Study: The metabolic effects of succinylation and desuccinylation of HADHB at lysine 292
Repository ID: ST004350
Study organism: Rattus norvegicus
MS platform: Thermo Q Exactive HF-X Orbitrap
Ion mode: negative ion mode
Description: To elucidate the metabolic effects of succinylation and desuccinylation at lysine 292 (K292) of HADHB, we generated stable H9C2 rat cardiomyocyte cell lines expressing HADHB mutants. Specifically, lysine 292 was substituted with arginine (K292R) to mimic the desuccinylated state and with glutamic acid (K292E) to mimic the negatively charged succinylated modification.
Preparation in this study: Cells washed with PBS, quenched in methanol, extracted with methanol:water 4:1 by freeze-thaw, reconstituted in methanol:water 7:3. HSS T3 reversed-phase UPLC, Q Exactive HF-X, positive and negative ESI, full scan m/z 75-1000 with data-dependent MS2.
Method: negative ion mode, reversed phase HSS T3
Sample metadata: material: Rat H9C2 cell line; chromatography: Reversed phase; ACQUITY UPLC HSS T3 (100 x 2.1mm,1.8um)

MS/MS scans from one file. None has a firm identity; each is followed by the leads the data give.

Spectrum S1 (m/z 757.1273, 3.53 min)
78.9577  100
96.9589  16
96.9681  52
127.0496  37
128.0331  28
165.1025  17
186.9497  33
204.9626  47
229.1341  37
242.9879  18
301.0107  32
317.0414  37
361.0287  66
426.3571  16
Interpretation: Not annotated.

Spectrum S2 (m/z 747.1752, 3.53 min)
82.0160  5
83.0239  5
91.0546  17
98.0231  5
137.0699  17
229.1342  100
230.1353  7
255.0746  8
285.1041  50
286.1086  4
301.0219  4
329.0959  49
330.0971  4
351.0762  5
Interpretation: No confident match or formula.

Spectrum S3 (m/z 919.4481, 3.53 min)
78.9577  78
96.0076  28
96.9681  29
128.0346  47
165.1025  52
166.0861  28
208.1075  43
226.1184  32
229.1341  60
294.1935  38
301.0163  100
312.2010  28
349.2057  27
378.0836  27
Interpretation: Not annotated.

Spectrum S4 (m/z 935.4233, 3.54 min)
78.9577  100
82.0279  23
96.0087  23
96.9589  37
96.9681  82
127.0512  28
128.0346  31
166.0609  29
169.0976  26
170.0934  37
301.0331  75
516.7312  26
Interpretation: Unassigned.

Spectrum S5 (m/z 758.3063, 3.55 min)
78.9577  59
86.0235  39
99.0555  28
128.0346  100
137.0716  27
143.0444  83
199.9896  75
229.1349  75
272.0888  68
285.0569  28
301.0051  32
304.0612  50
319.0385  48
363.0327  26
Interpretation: Unassigned.

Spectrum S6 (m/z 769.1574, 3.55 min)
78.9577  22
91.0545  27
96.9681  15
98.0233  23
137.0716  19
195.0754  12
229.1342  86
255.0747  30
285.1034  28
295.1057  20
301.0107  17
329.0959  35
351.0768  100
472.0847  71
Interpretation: Not annotated.

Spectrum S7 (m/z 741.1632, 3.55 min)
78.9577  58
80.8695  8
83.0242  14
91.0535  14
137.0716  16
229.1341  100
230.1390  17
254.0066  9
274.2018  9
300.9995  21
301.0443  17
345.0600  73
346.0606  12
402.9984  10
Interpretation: Unknown.

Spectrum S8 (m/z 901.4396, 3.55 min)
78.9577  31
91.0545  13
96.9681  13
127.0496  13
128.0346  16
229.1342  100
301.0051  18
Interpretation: Not annotated.

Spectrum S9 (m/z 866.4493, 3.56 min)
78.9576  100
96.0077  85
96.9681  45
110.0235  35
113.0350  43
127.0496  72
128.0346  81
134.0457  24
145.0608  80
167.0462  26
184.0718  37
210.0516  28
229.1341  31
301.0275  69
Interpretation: Unassigned.

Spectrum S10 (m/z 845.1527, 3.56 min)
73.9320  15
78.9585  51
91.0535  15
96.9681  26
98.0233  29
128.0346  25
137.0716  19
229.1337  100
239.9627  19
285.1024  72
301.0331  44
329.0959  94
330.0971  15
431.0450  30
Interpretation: No confident match or formula.

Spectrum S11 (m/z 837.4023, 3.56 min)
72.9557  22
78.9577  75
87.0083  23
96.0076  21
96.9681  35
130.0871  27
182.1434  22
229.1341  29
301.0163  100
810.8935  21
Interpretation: Not annotated.

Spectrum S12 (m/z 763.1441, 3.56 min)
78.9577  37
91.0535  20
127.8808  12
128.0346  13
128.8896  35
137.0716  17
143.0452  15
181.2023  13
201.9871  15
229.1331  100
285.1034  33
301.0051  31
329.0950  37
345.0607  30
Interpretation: Unknown.

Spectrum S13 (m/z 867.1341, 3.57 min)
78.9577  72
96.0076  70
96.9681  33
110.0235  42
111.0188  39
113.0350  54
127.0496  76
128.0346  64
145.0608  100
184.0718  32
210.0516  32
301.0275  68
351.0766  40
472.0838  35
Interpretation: Unassigned.

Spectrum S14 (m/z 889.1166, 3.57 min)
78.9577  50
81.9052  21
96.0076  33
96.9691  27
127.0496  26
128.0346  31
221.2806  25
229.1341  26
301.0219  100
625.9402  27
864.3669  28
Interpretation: No confident match or formula.

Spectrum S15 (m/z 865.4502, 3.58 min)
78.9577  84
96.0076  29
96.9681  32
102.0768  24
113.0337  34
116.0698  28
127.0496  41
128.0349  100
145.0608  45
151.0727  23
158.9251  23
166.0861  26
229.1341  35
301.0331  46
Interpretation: Unknown.

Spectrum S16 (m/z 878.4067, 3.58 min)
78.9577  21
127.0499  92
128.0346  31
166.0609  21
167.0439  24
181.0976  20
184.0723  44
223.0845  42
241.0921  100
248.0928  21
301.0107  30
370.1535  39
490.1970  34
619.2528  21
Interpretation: Unassigned.

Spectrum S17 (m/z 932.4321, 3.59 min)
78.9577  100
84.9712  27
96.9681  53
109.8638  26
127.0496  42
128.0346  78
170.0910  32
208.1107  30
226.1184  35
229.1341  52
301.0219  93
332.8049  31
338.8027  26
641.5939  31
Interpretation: Unknown.

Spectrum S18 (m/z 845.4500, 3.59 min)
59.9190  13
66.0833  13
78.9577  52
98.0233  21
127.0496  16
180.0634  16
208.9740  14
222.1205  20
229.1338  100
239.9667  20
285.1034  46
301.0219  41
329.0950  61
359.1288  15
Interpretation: Unassigned.

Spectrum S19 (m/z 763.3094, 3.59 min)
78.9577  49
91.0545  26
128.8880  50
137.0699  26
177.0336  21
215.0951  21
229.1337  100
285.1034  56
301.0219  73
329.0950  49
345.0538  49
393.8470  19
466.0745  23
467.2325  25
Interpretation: Not annotated.

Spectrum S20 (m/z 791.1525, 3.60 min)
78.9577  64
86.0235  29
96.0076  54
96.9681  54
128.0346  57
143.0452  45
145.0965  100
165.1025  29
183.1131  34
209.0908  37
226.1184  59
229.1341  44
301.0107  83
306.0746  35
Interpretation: Unknown.

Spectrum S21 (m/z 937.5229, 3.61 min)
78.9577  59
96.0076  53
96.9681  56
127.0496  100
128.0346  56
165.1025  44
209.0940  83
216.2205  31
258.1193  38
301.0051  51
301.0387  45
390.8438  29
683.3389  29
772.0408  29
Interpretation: Unassigned.

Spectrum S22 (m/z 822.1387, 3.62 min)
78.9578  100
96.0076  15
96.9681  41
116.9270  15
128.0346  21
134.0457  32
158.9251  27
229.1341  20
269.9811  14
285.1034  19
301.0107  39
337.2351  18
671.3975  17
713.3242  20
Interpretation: Not annotated.

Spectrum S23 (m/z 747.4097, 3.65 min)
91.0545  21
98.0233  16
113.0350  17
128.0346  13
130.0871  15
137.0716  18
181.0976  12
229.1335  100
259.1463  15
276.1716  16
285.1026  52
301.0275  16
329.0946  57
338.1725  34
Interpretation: No annotation.

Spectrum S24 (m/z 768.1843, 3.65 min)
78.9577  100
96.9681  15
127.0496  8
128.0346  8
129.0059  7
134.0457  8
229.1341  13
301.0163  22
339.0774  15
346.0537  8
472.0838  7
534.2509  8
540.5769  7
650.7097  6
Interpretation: No confident match or formula.

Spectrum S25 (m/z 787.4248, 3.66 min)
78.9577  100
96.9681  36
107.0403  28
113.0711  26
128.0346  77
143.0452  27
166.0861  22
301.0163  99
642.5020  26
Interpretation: No annotation.

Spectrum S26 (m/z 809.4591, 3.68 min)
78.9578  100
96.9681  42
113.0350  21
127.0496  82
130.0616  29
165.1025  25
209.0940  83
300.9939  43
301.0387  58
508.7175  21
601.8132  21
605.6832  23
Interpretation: Unknown.

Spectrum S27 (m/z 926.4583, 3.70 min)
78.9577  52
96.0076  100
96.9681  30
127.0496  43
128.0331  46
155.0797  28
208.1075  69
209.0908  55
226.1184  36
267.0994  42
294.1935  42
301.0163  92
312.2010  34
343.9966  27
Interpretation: No confident match or formula.

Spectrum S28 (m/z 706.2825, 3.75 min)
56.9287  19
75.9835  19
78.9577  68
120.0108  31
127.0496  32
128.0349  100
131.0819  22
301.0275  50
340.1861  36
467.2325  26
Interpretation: Not annotated.

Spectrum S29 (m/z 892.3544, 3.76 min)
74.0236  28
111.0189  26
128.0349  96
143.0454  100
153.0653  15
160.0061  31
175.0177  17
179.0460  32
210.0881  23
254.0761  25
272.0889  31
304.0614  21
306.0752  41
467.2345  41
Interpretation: No annotation.
